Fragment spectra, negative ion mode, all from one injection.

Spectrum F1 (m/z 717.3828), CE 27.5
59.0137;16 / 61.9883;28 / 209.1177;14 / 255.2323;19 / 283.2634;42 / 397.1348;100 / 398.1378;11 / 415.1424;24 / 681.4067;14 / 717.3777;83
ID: Mass differences fit HCl to 681.4067. Small ions: 59.0137 C2H3O2-.

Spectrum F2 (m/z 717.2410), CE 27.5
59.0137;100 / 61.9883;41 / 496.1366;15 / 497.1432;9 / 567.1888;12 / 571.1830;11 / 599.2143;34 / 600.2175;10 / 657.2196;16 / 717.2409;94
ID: Mass differences fit C2H4O2 to 657.2196, C6H10O4 to 571.1830. Small ions: 59.0137 C2H3O2-.

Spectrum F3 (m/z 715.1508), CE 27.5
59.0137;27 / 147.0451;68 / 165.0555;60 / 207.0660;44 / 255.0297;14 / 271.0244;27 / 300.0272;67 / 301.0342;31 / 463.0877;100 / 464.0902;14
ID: C33H31O18-; most likely C33H32O18 as [M-H]-. No structure assigned. Class: Flavonoids. Estimated probability 0.80.
Peaks:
- 463.0877 C21H19O12-
- 300.0272 C15H8O7-•
- 207.0660 C11H11O4-
- 165.0555 C9H9O3-
- 147.0451 C9H7O2-
- 59.0137 C2H3O2-

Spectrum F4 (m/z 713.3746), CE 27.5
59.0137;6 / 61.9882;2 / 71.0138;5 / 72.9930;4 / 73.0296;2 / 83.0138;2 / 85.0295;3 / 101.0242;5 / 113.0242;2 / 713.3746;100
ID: Tentative formulas, best first: C31H57N2O16- (96% of fragment height). Small ions: 113.0242 C5H5O3-, 101.0242 C4H5O3-, 85.0295 C4H5O2-, 83.0138 C4H3O2-, 73.0296 C3H5O2-, 72.9930 C2HO3-, 71.0138 C3H3O2-, 59.0137 C2H3O2-.

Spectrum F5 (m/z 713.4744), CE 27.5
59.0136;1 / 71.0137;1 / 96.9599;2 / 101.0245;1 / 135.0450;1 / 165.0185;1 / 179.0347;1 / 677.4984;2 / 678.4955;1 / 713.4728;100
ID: Mass differences fit HCl to 677.4984. Small ions: 101.0245 C4H5O3-, 71.0137 C3H3O2-, 59.0136 C2H3O2-.

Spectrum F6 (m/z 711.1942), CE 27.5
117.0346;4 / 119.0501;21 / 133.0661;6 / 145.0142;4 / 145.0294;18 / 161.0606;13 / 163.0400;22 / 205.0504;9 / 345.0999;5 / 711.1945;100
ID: Tentative formulas, best first: C35H35O16- (93% of fragment height). Top candidate: [M-H]- of C35H36O16. If C35H35O16-: main product ions: 345.0999 C18H17O7-, 205.0504 C11H9O4-, 163.0400 C9H7O3-, 161.0606 C10H9O2-, 145.0294 C9H5O2-, 145.0142 C5H5O5-, 133.0661 C9H9O-, 119.0501 C8H7O-, 117.0346 C8H5O-.

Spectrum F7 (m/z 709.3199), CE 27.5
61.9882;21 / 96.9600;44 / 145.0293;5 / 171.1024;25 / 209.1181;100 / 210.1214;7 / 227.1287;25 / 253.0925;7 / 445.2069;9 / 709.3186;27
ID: Best ion formula, uncertain: C33H54ClO14-. Estimated probability 0.68.
Peaks:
- 709.3186 precursor
- 445.2069 C21H33O10-
- 253.0925 C9H17O8-
- 227.1287 C12H19O4-
- 209.1181 C12H17O3-
- 171.1024 C9H15O3-
- 145.0293 C9H5O2-

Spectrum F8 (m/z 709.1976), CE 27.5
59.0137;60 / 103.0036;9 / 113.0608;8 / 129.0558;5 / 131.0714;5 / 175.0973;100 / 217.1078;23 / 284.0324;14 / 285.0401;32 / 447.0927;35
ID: Best ion formula, uncertain: C32H37O18-. Estimated probability 0.50.
Peaks:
- 447.0927 C21H19O11-
- 285.0401 C15H9O6-
- 284.0324 C15H8O6-•
- 217.1078 C10H17O5-
- 175.0973 C8H15O4-
- 131.0714 C6H11O3-
- 129.0558 C6H9O3-
- 113.0608 C6H9O2-
- 103.0036 C3H3O4-
- 59.0137 C2H3O2-

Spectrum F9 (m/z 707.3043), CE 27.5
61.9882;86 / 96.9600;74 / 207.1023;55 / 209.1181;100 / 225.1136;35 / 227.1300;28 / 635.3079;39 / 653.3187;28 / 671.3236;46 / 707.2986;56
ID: Not annotated.

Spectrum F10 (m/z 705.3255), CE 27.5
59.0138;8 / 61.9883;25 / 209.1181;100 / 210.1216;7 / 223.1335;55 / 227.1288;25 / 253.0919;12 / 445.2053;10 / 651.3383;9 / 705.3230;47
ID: Small ions: 59.0138 C2H3O2-.

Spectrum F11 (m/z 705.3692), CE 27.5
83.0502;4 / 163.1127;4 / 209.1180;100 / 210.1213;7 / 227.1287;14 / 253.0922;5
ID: Best ion formula, uncertain: C34H57O15-. Estimated probability 0.51.
Peaks:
- 253.0922 C9H17O8-
- 227.1287 C12H19O4-
- 209.1180 C12H17O3-
- 83.0502 C5H7O-

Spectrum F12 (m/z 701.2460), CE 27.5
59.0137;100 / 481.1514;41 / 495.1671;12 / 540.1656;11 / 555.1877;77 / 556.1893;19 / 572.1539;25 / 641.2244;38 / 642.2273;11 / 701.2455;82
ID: Tentative formulas, best first: C33H38FN4O12- (100% of fragment height). Top candidate: [M-H]- of C33H39FN4O12. If C33H38FN4O12-: peaks explained: 572.1539 C26H26N3O12-, 59.0137 C2H3O2-. Mass differences fit C2H4O2 to 641.2244, C6H10O4 to 555.1877.

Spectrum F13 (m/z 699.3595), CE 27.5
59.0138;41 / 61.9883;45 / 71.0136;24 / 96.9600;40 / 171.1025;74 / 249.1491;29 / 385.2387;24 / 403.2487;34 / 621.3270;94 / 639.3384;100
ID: Mass differences fit C2H4O2 to 639.3384. Small ions: 71.0136 C3H3O2-, 59.0138 C2H3O2-.

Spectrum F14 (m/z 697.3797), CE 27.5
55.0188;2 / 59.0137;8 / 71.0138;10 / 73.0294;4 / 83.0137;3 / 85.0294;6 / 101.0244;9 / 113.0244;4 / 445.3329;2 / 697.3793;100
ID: C36H57O13-; most likely C36H58O13 as [M-H]-. No structure assigned. Estimated probability 0.79.
Peaks:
- 697.3793 precursor
- 445.3329 C28H45O4-
- 113.0244 C5H5O3-
- 101.0244 C4H5O3-
- 85.0294 C4H5O2-
- 83.0137 C4H3O2-
- 73.0294 C3H5O2-
- 71.0138 C3H3O2-
- 59.0137 C2H3O2-
- 55.0188 C3H3O-

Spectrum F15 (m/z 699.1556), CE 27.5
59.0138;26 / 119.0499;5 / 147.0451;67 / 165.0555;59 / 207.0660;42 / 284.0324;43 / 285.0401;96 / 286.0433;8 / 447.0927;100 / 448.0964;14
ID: Best ion formula, uncertain: C33H31O17-. Estimated probability 0.81.
Peaks:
- 447.0927 C21H19O11-
- 285.0401 C15H9O6-
- 284.0324 C15H8O6-•
- 207.0660 C11H11O4-
- 165.0555 C9H9O3-
- 147.0451 C9H7O2-
- 119.0499 C8H7O-
- 59.0138 C2H3O2-

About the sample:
Study organism: Salix chienii
Mass spectrometer: Q Exactive
Study: Reference metabolome of Salix chienii, several tissues, redundant spectra removed
